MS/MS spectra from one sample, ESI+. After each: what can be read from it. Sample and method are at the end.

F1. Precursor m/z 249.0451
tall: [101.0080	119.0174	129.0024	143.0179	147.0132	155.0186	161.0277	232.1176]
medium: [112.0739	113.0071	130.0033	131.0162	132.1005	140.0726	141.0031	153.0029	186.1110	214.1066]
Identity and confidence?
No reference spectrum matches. No confident formula. Eluted at 15 s.

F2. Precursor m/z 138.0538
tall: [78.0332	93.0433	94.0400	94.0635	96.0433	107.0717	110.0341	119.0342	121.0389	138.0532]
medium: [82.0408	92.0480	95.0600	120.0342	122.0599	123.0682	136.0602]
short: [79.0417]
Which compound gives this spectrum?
Main product ions: 96.0433 C5H6NO+, 92.0480 C6H6N+, 78.0332 C5H4N+. Tentative composition C7H8NO2+. Eluted at 16 s.

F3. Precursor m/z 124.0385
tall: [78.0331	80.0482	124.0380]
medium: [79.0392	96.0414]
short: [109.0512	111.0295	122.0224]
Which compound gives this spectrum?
Main product ions: 80.0482 C5H6N+, 78.0331 C5H4N+. Likely nicotinic acid, O=C(O)c1cccnc1 (C6H5NO2, [M+H]+). Estimated probability 0.89. Eluted at 18 s.
Possible structures for C6H5NO2 [M+H]+ (probability): nicotinic acid, O=C(O)c1cccnc1 0.89 | other 0.11

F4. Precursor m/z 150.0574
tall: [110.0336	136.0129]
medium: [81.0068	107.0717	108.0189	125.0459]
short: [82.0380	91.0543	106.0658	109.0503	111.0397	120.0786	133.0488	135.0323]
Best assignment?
Tentative composition C5H12NO2S+. Much of the strong signal is not assigned to this ion. Eluted at 19 s.

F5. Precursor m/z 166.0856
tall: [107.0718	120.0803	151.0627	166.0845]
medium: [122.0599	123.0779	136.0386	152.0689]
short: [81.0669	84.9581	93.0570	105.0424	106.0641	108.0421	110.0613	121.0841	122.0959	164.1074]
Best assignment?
Main product ions: 122.0599 C7H8NO+, 120.0803 C8H10N+. C9H12NO2+; most likely C9H11NO2 as [M+H]+. No structure assigned. Estimated probability 0.70. Eluted at 22 s.

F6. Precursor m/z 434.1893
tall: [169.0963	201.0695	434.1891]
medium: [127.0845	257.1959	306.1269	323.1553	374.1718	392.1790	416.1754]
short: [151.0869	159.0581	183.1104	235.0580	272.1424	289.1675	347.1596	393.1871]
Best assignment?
C17H32N5O4S2+; most likely C17H31N5O4S2 as [M+H]+. No structure assigned. This scan alone may not settle the call. Estimated probability 0.79. Eluted at 27 s.

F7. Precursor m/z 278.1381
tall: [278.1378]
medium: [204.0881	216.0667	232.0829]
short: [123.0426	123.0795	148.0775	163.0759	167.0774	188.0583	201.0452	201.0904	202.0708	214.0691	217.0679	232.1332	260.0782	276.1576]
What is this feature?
Main product ions: 232.1332 C14H18NO2+, 201.0904 C13H13O2+. Tentative composition C15H20NO4+. Eluted at 30 s.

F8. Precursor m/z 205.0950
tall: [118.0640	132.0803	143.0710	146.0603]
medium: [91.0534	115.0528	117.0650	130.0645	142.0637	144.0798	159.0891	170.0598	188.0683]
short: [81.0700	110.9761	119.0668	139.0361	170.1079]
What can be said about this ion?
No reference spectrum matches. No confident formula. Neutral losses: NH3 to 188.0683, CH2O2 to 159.0891. Fragments with one fitting formula: 144.0798 C10H10N+, 142.0637 C10H8N+, 132.0803 C9H10N+, 130.0645 C9H8N+, 118.0640 C8H8N+, 117.0650 C4H9N2O2+, 115.0528 C9H7+, 91.0534 C7H7+. Commonly read as 130.0645 (indole methylene), though other structures fit. Eluted at 60 s.

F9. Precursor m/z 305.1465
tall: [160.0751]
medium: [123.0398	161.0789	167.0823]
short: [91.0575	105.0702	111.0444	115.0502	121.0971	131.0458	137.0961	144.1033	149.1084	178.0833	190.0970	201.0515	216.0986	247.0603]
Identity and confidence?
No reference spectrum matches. No confident formula. Fragments with one fitting formula: 137.0961 C9H13O+, 111.0444 C6H7O2+, 105.0702 C8H9+. Eluted at 209 s.

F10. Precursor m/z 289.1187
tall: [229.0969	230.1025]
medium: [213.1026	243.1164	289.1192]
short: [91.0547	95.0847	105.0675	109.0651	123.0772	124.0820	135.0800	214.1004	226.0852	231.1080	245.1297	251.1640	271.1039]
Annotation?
Fragment formulas: 229.0969 C13H13N2O2+, 226.0852 C14H12NO2+, 135.0800 C9H11O+, 95.0847 C7H11+. C15H17N2O4+; most likely C15H16N2O4 as [M+H]+. No structure assigned. Estimated probability 0.76. Eluted at 215 s.

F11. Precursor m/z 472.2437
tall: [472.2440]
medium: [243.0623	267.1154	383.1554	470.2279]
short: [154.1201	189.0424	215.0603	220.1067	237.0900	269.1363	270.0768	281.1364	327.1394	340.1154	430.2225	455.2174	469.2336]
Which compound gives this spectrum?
Tentative composition C25H34N3O6+. This scan alone may not settle the call. Estimated probability 0.78. Eluted at 217 s.

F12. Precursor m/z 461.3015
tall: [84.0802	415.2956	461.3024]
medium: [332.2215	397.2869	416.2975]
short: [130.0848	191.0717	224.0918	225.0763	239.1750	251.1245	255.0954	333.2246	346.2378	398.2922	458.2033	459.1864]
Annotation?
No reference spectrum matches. No confident formula. Neutral losses: CH2O2 to 415.2956. Fragments with one fitting formula: 84.0802 C5H10N+. Commonly read as 84.0802 (lysine or pipecolate immonium), though other structures fit. Eluted at 231 s.

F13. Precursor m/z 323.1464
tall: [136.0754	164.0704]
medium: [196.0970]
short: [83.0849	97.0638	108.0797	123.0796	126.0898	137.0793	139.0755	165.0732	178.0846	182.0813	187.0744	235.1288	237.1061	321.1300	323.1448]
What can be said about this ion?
Tentative composition C15H24NaO6+. The call may need more than this one scan. Much of the strong signal is not assigned to this ion. Eluted at 236 s.

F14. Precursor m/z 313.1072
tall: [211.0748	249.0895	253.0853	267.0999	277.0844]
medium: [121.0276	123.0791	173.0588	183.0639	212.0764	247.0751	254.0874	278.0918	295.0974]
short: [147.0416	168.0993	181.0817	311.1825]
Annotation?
Assigned ions: 277.0844 C18H13O3+, 267.0999 C17H15O3+, 253.0853 C16H13O3+, 249.0895 C17H13O2+, 211.0748 C14H11O2+, 173.0588 C11H9O2+. C18H17O5+; most likely C18H16O5 as [M+H]+. No structure assigned. Estimated probability 0.74. Eluted at 238 s.

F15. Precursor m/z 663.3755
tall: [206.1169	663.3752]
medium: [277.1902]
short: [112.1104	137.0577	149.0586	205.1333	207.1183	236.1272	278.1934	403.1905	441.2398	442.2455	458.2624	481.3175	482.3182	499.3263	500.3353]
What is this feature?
Tentative composition C37H51N4O7+. This scan alone may not settle the call. Estimated probability 0.64. Eluted at 251 s.

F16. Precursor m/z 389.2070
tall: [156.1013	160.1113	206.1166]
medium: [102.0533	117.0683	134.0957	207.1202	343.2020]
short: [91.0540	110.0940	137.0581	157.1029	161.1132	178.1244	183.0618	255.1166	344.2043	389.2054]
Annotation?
Main product ions: 206.1166 C12H16NO2+, 160.1113 C11H14N+, 156.1013 C8H14NO2+. [M+H]+ of C21H28N2O5; probably CC(NC(CCc1ccccc1)C(=O)O)C(=O)N1C(C(=O)O)CC2CCCC21 or a near isomer. Estimated probability 0.71. Eluted at 259 s.
Possible structures for C21H28N2O5 [M+H]+ (probability): CC(NC(CCc1ccccc1)C(=O)O)C(=O)N1C(C(=O)O)CC2CCCC21 0.71 | zabiciprilat, CC(NC(CCc1ccccc1)C(=O)O)C(=O)N1C2CCC(CC2)C1C(=O)O 0.10 | other 0.19

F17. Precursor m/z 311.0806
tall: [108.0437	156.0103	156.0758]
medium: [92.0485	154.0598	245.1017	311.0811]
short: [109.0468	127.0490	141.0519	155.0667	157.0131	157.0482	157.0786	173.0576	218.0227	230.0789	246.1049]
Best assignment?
Assigned ions: 156.0758 C6H10N3O2+, 156.0103 C6H6NO2S+, 108.0437 C6H6NO+. Likely Sulfadimethoxine, COc1cc(NS(=O)(=O)c2ccc(N)cc2)nc(OC)n1 (C12H14N4O4S, [M+H]+). Estimated probability 0.79. Eluted at 261 s.
Possible structures for C12H14N4O4S [M+H]+ (probability): Sulfadimethoxine, COc1cc(NS(=O)(=O)c2ccc(N)cc2)nc(OC)n1 0.79 | sulphamoprine, COc1cc(OC)nc(NS(=O)(=O)c2ccc(N)cc2)n1 0.09 | Sulfadoxine, COc1ncnc(NS(=O)(=O)c2ccc(N)cc2)c1OC 0.05 | other 0.07

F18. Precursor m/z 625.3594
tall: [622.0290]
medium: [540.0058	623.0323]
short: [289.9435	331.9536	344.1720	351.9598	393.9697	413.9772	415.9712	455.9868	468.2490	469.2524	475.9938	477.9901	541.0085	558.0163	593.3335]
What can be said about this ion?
Ion formula C34H49N4O7+; adduct and structure open. This scan alone may not settle the call. Much of the strong signal is not assigned to this ion. Eluted at 281 s.

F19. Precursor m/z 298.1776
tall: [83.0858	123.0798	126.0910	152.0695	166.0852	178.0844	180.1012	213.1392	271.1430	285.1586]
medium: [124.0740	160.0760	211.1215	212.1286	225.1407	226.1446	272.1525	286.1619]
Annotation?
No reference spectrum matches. No confident formula. Fragments with one fitting formula: 126.0910 C7H12NO+, 83.0858 C6H11+. Eluted at 282 s.

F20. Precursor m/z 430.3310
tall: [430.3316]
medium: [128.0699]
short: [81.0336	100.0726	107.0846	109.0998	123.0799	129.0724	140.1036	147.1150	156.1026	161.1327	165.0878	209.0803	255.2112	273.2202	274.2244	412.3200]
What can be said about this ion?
Fragment formulas: 412.3200 C27H42NO2+, 273.2202 C19H29O+, 128.0699 C6H10NO2+, 107.0846 C8H11+. C27H44NO3+; most likely C27H43NO3 as [M+H]+. No structure assigned. Estimated probability 0.84. Eluted at 287 s.

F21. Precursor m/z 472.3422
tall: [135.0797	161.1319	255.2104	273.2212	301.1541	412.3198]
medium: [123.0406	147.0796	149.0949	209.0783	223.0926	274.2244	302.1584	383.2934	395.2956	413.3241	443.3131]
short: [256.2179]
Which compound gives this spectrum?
Main product ions: 412.3198 C27H42NO2+, 273.2212 C19H29O+, 161.1319 C12H17+. Tentative composition C29H46NO4+. Class: Steroids and steroid derivatives. Estimated probability 0.88. Eluted at 302 s.

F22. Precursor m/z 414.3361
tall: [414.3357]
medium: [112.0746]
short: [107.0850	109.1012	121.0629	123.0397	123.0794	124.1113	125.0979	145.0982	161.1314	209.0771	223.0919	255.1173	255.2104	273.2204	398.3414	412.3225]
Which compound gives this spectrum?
Ion formula C27H44NO2+; adduct and structure open. Eluted at 305 s.

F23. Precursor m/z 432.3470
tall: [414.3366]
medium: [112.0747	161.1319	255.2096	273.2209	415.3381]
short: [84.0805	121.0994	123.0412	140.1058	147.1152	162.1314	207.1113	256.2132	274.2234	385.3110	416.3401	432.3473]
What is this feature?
Fragments: 414.3366 C27H44NO2+, 273.2209 C19H29O+, 255.2096 C19H27+, 161.1319 C12H17+. [M+H]+ of C27H45NO3; a weak lead is CC1CNC2C(C)C3C(CC4C5CCC6CC(O)CCC6(C)C5CCC43C)OC2(O)C1 or something close to it. Estimated probability 0.51. Eluted at 306 s.
Possible structures for C27H45NO3 [M+H]+ (probability): CC1CNC2C(C)C3C(CC4C5CCC6CC(O)CCC6(C)C5CCC43C)OC2(O)C1 0.35 | CC1CNC2(CC1O)OC1CC3C4CCC5CC(O)CCC5(C)C4CCC3(C)C1C2C 0.06 | Peimine, CC1CCC2N(C1)CC1C3CC4C(CC(O)C5CC(O)CCC54C)C3CCC1C2(C)O 0.03 | other 0.56

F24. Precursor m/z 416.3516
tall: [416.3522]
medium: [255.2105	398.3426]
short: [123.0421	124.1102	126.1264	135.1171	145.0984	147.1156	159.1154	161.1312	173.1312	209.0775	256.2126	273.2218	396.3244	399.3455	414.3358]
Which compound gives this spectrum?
Fragments: 255.2105 C19H27+, 173.1312 C13H17+, 161.1312 C12H17+, 159.1154 C12H15+, 147.1156 C11H15+, 126.1264 C8H16N+. Tentatively Tomatidine, CC1CCC2(NC1)OC1CC3C4CCC5CC(O)CCC5(C)C4CCC3(C)C1C2C (C27H45NO2, [M+H]+). Eluted at 311 s.

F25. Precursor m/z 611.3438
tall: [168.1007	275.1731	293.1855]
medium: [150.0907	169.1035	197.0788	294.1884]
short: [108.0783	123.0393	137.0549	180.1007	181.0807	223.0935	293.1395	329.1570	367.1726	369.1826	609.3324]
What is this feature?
Fragment formulas: 293.1855 C16H25N2O3+, 275.1731 C16H23N2O2+, 168.1007 C9H14NO2+. C33H47N4O7+; most likely C33H46N4O7 as [M+H]+. No structure assigned. Class: Tetrapyrroles and derivatives. Estimated probability 0.78. Eluted at 318 s.

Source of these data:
Species named by the depositors: Homo sapiens
Instrument: maXis
Extract: ethanol
Method: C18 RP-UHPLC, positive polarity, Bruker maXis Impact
Dataset: CIAO C18-LC-MS/MS Positive Polarity
